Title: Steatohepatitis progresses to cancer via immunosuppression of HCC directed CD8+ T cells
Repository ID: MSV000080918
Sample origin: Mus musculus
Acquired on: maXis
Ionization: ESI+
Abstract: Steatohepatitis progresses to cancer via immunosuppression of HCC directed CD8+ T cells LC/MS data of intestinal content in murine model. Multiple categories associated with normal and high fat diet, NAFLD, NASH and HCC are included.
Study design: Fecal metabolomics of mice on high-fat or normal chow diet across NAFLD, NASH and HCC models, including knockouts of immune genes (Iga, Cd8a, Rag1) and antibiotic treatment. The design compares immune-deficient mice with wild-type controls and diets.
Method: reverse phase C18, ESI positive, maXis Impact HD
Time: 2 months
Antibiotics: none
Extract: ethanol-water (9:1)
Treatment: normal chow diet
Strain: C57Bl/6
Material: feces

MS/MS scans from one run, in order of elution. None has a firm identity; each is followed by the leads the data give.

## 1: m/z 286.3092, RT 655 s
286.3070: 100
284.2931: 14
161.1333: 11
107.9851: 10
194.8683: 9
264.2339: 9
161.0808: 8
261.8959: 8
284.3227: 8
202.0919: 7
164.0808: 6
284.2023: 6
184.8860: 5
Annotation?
Composition C18H40NO+; not identified further. This scan alone may not settle the call.

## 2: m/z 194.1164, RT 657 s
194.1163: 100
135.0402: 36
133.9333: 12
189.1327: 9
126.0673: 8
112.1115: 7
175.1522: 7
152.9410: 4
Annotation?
Tentative composition C11H16NO2+. This scan alone may not settle the call.

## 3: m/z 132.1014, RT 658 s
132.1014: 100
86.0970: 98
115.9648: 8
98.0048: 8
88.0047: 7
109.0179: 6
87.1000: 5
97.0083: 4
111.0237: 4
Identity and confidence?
[M+H]+ of C6H13NO2; a weak lead is Leucine, CC(C)CC(N)C(=O)O or something close to it. Class: Carboxylic acids and derivatives. (p = 0.52).
Peak assignments: 86.0970 C5H12N+; 132.1014 precursor
Candidates for C6H13NO2 [M+H]+, with the chance of each: Leucine, CC(C)CC(N)C(=O)O 52%; Isoleucine, CCC(C)C(N)C(=O)O 7%; none of these 41%

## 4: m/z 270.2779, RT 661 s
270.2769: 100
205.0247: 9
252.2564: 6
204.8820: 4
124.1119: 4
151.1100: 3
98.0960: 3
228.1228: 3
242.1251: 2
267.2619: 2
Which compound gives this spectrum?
Tentative composition C17H36NO+. This scan alone may not settle the call.

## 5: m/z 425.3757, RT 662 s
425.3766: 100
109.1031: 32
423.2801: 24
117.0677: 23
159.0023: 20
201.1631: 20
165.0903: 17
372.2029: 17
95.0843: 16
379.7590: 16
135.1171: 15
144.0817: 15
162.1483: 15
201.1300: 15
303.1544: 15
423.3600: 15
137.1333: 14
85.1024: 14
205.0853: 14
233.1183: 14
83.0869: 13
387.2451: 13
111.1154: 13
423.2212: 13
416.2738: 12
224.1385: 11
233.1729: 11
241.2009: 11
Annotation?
Composition C30H49O+; not identified further. This scan alone may not settle the call. Much of the strong signal is not assigned to this ion.

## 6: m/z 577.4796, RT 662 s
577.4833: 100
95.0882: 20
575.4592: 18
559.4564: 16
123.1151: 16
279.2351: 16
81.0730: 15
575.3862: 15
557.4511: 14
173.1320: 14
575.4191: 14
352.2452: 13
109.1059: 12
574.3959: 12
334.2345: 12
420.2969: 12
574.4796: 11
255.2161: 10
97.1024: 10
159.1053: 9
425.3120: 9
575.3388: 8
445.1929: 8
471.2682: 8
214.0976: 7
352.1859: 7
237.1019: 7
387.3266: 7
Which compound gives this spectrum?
Tentative composition C36H65O5+. This scan alone may not settle the call.

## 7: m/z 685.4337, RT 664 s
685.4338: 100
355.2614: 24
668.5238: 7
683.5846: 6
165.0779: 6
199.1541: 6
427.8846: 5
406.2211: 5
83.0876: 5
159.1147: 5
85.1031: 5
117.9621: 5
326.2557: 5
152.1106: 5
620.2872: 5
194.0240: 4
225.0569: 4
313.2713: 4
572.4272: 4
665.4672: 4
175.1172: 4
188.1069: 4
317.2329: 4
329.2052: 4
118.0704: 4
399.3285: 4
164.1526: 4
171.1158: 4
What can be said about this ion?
Tentative composition C42H63NaO4P+. This ion alone may not settle the call.

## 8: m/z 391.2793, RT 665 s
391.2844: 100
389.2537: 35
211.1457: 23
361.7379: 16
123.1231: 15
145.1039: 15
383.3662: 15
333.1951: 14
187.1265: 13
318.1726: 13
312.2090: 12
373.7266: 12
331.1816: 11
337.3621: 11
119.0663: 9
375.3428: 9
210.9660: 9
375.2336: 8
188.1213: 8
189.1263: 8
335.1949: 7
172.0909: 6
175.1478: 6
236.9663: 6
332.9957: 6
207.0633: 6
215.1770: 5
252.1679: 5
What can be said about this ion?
Tentative composition C22H40NaO4+. This ion alone may not settle the call. Much of the strong signal is not assigned to this ion.

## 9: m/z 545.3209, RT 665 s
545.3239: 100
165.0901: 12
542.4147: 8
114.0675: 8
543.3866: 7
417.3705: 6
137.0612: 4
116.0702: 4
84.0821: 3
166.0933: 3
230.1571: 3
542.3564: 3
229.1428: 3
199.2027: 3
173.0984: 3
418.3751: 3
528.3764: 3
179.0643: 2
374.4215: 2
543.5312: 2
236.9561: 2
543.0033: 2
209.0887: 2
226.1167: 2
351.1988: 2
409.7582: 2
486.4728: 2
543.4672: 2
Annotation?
Fragments with one fitting formula: 116.0702 C5H10NO2+, 84.0821 C5H10N+. Commonly read as 84.0821 (lysine or pipecolate immonium), though other structures fit.

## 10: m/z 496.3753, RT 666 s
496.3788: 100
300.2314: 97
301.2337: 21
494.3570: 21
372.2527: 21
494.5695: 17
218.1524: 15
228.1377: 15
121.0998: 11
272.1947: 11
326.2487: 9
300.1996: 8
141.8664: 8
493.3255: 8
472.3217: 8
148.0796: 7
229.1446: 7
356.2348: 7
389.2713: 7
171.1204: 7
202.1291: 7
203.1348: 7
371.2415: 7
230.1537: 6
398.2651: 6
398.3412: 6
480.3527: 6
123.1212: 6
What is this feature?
Tentative composition C32H50NO3+. This scan alone may not settle the call. (p = 0.86).
Peak assignments: 121.0998 C9H13+; 218.1524 C14H20NO+; 228.1377 C15H18NO+; 230.1537 C15H20NO+; 300.2314 C20H30NO+; 326.2487 C22H32NO+; 372.2527 C23H34NO3+; 398.2651 C25H36NO3+; 398.3412 C27H44NO+; 496.3788 precursor

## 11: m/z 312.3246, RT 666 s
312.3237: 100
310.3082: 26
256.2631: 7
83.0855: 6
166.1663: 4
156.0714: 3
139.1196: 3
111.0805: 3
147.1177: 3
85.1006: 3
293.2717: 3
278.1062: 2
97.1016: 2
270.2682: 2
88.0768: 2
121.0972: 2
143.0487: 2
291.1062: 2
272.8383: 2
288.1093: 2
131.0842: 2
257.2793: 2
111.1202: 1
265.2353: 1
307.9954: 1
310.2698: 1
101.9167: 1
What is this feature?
Tentative composition C20H42NO+.

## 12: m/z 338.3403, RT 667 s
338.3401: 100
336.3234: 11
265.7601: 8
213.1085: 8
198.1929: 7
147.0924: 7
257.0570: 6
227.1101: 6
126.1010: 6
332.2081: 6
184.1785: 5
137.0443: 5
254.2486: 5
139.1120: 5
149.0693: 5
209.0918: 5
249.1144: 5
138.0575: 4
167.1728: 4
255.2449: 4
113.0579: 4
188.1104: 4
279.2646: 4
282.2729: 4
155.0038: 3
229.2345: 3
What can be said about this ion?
Tentative composition C22H44NO+. This scan alone may not settle the call.

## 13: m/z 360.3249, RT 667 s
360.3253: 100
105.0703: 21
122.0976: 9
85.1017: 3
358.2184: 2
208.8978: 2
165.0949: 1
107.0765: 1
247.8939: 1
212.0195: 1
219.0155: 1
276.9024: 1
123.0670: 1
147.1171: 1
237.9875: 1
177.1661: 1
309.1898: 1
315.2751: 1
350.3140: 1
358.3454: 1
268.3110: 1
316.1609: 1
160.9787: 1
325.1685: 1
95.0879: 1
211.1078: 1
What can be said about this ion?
[M+H]+ of C24H41NO; probably C16 0 N-Acyl 2-phenylethylamine, CCCCCCCCCCCCCCCC(=O)NCCc1ccccc1 or a near isomer. Class: Fatty Acyls. (p = 0.75).
Peak assignments: 85.1017 C6H13+; 105.0703 C8H9+; 122.0976 C8H12N+; 147.1171 C11H15+; 360.3253 precursor
Candidates for C24H41NO [M+H]+, with the chance of each: C16 0 N-Acyl 2-phenylethylamine, CCCCCCCCCCCCCCCC(=O)NCCc1ccccc1 43%; N-[(4-methylphenyl)methyl]hexadecanamide, CCCCCCCCCCCCCCCC(=O)NCc1ccc(C)cc1 4%; none of these 53%

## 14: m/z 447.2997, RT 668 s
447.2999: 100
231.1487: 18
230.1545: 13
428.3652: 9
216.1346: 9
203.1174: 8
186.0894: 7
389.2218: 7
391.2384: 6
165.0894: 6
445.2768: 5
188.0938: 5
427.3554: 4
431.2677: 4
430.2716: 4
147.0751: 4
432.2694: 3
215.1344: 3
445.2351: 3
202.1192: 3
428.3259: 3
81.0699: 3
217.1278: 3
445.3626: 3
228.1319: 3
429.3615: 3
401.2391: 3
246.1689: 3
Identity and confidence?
Tentative composition C29H39N2O2+. This spectrum alone may not be enough to confirm it. (p = 0.58).
Peak assignments: 81.0699 C6H9+; 165.0894 C10H13O2+; 186.0894 C12H12NO+; 203.1174 C12H15N2O+; 230.1545 C15H20NO+; 231.1487 C14H19N2O+; 389.2218 C25H29N2O2+; 391.2384 C25H31N2O2+; 430.2716 C29H36NO2+; 431.2677 C28H35N2O2+; 447.2999 precursor

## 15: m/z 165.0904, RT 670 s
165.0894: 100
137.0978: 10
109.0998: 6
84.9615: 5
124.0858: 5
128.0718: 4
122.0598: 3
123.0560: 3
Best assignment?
Composition C10H13O2+; not identified further. This scan alone may not settle the call.

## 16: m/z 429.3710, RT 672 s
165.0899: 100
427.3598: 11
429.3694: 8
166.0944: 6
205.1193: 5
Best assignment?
Tentative composition C29H49O2+. (p = 0.83).
Peak assignments: 165.0899 C10H13O2+; 205.1193 C13H17O2+; 429.3694 precursor

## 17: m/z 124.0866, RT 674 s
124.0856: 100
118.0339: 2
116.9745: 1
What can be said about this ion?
Tentative composition C6H10N3+. This scan alone may not settle the call.

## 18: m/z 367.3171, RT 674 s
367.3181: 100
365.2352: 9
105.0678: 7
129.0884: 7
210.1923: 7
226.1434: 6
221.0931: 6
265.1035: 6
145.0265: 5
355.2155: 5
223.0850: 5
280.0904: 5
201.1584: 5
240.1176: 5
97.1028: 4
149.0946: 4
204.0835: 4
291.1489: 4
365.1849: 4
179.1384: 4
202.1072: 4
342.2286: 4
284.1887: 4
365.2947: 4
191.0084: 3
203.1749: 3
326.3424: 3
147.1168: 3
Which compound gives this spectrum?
Tentative composition C21H44NaO3+. This scan alone may not settle the call.

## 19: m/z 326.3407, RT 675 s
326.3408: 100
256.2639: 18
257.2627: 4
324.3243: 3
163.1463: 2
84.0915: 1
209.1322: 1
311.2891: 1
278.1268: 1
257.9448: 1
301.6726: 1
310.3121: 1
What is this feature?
[M+H]+ of C21H43NO; a weak lead is amylamine-C16:0, CCCCCCCCCCCCCCCC(=O)NCCCCC or something close to it. This scan alone may not settle the call. (p = 0.60).
Peak assignments: 163.1463 C12H19+; 256.2639 C16H34NO+; 310.3121 C20H40NO+; 326.3408 precursor
Candidates for C21H43NO [M+H]+, with the chance of each: amylamine-C16:0, CCCCCCCCCCCCCCCC(=O)NCCCCC 13%; none of these 87%
